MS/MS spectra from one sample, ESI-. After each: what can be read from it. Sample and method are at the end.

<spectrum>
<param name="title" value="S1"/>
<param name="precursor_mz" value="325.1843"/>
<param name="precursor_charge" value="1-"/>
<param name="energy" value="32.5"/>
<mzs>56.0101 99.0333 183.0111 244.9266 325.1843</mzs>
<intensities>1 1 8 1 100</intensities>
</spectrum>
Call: Ion formula probably C18H29O3S-. Likely class: Benzene and substituted derivatives. Confidence 0.55. Retention time: 2.6 min.
Possible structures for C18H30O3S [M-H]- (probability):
  0.30 Dodecylbenzenesulfonic acid, CCCCCCCCCCCCc1ccc(S(=O)(=O)O)cc1
  0.04 4-dodecan-3-ylbenzenesulfonic acid, CCCCCCCCCC(CC)c1ccc(S(=O)(=O)O)cc1
  0.66 other

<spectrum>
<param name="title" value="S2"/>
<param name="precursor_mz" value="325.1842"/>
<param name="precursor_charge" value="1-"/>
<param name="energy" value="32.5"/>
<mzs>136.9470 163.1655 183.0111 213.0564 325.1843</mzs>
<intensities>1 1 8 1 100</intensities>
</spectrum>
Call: Ion formula probably C18H29O3S-. Confidence 0.55. Retention time: 2.7 min.
Possible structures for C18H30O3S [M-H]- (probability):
  0.30 Dodecylbenzenesulfonic acid, CCCCCCCCCCCCc1ccc(S(=O)(=O)O)cc1
  0.70 other

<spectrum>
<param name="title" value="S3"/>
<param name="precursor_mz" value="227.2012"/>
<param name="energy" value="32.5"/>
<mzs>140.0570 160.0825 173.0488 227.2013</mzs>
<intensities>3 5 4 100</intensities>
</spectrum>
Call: Composition C14H27O2-; not identified further. May be an in-source fragment. Retention time: 2.7 min.

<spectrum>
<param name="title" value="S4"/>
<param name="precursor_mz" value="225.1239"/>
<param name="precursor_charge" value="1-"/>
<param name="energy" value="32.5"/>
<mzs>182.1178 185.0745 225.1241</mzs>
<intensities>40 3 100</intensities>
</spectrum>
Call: Neutral losses: HNCO to 182.1178. Likely formula C11H18N2O3 ([M-H]-, ion C11H17N2O3-). Likely class: Diazines. A better scan would help confirm this. Confidence 0.90. Retention time: 2.5 min.
Possible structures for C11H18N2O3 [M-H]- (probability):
  0.24 pentobarbital, CCCC(C)C1(CC)C(=O)NC(=O)NC1=O
  0.18 Amobarbital, CCC1(CCC(C)C)C(=O)N=C(O)NC1=O
  0.05 5-ethyl-5-pentan-3-yl-1,3-diazinane-2,4,6-trione, CCC(CC)C1(CC)C(=O)NC(=O)NC1=O
  0.05 5-ethyl-5-pentyl-1,3-diazinane-2,4,6-trione, CCCCCC1(CC)C(=O)NC(=O)NC1=O
  0.03 5-butyl-5-propyl-1,3-diazinane-2,4,6-trione, CCCCC1(CCC)C(=O)NC(=O)NC1=O
  0.45 other

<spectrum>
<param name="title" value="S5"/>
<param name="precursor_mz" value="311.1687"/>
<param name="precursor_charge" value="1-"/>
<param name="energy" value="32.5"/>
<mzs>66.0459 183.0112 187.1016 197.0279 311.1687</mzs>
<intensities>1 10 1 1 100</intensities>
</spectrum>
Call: Assigned ions: 197.0279 C9H9O3S-, 183.0112 C8H7O3S-. [M-H]- of C17H28O3S; probably C11-LAS, CCCCCCC(CCCC)c1ccc(S(=O)(=O)O)cc1 or a near isomer. Likely class: Benzene and substituted derivatives. Confidence 0.78. Retention time: 2.7 min.
Possible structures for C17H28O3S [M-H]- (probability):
  0.30 4-undecan-3-ylbenzenesulfonic acid, CCCCCCCCC(CC)c1ccc(S(=O)(=O)O)cc1
  0.22 C11-LAS, CCCCCCC(CCCC)c1ccc(S(=O)(=O)O)cc1
  0.04 4-undecan-6-ylbenzenesulfonic acid, CCCCCC(CCCCC)c1ccc(S(=O)(=O)O)cc1
  0.03 4-undecan-4-ylbenzenesulfonic acid, CCCCCCCC(CCC)c1ccc(S(=O)(=O)O)cc1 (in silico)
  0.41 other

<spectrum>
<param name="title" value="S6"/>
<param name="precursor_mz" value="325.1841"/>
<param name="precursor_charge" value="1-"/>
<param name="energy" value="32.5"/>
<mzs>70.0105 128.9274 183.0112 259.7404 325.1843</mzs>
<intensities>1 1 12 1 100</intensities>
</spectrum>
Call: Ion formula probably C18H29O3S-. Confidence 0.54. Retention time: 2.4 min.
Possible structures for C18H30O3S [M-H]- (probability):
  0.30 Dodecylbenzenesulfonic acid, CCCCCCCCCCCCc1ccc(S(=O)(=O)O)cc1
  0.05 4-dodecan-3-ylbenzenesulfonic acid, CCCCCCCCCC(CC)c1ccc(S(=O)(=O)O)cc1
  0.65 other

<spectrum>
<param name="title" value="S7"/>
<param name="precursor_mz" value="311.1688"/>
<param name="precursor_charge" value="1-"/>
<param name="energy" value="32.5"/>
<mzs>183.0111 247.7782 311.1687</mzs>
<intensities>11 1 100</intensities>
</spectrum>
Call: Likely formula C17H28O3S ([M-H]-, ion C17H27O3S-). A better scan would help confirm this. Confidence 0.82. Retention time: 2.4 min.
Possible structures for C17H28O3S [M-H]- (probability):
  0.28 C11-LAS, CCCCCCC(CCCC)c1ccc(S(=O)(=O)O)cc1
  0.09 4-undecan-3-ylbenzenesulfonic acid, CCCCCCCCC(CC)c1ccc(S(=O)(=O)O)cc1
  0.03 4-undecylbenzenesulfonic acid, CCCCCCCCCCCc1ccc(S(=O)(=O)O)cc1
  0.60 other

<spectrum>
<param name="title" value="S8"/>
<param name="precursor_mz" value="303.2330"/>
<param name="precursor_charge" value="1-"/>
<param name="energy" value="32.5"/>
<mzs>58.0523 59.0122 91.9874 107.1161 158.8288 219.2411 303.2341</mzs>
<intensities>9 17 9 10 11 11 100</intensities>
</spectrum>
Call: Ion formula probably C20H31O2-. May be an in-source fragment. Retention time: 2.4 min.

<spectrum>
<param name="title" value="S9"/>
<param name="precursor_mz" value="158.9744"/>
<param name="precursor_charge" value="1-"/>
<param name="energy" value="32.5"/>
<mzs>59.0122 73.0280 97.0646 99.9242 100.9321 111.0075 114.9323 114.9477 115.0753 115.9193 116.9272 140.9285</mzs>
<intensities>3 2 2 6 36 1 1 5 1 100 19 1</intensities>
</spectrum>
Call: Likely inorganic or metal-containing ion. Confidence 0.80. Retention time: 2.4 min.

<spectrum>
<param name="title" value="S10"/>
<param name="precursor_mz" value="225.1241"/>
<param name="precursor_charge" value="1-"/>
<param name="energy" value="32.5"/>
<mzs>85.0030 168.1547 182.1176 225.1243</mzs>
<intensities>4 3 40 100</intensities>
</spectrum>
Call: Neutral losses: HNCO to 182.1176. Ion formula probably C11H17N2O3-. Confidence 0.51. Retention time: 2.6 min.
Possible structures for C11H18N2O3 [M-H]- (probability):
  0.38 pentobarbital, CCCC(C)C1(CC)C(=O)NC(=O)NC1=O
  0.62 other

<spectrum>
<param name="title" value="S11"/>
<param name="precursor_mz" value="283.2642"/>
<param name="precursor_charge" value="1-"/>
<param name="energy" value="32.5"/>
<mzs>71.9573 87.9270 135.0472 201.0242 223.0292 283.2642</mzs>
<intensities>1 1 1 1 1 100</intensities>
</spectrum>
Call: Ion formula probably C18H35O2-. Retention time: 2.4 min.

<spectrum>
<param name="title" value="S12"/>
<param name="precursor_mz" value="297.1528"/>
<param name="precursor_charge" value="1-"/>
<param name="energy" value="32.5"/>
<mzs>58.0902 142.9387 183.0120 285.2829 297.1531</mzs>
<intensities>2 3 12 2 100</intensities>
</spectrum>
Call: Likely formula C16H26O3S ([M-H]-, ion C16H25O3S-). Likely class: Benzene and substituted derivatives. A better scan would help confirm this. Confidence 0.91. Retention time: 2.7 min.
Possible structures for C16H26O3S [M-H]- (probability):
  0.07 4-decan-3-ylbenzenesulfonic acid, CCCCCCCC(CC)c1ccc(S(=O)(=O)O)cc1
  0.03 4-decan-2-ylbenzenesulfonic acid, CCCCCCCCC(C)c1ccc(S(=O)(=O)O)cc1
  0.90 other

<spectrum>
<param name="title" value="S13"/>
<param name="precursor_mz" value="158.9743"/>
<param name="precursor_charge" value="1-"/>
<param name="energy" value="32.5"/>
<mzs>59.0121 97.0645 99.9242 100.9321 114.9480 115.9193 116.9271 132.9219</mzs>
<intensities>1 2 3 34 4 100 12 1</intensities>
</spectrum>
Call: Likely inorganic or metal-containing ion. Confidence 0.80. Retention time: 2.5 min.

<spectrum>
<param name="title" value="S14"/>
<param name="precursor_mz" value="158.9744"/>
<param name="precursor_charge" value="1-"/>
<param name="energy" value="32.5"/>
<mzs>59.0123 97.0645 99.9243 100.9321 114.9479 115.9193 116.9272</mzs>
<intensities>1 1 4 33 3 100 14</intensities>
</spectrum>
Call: Likely inorganic or metal-containing ion. Confidence 0.80. Retention time: 2.6 min.

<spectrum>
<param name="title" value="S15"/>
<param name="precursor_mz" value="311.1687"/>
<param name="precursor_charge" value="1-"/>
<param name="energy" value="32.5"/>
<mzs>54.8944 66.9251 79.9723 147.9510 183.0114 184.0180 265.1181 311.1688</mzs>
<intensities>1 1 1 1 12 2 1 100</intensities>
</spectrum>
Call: Ion formula probably C17H27O3S-. Confidence 0.66. Retention time: 2.5 min.
Possible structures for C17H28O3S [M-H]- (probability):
  0.16 4-undecan-3-ylbenzenesulfonic acid, CCCCCCCCC(CC)c1ccc(S(=O)(=O)O)cc1
  0.10 C11-LAS, CCCCCCC(CCCC)c1ccc(S(=O)(=O)O)cc1
  0.07 4-undecylbenzenesulfonic acid, CCCCCCCCCCCc1ccc(S(=O)(=O)O)cc1
  0.67 other

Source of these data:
Organism or sample type: Homo sapiens
Instrument: Thermo Q Exactive Orbitrap
Method: reversed-phase C18, negative mode
Material: whole blood
Clinical group: maple syrup urine disease
Extract: methanol
Run details: disease state: MSUD; chromatography: Reversed phase; Phenomenex Kinetex C18 (30 x 2.1mm,1.7um)
Title: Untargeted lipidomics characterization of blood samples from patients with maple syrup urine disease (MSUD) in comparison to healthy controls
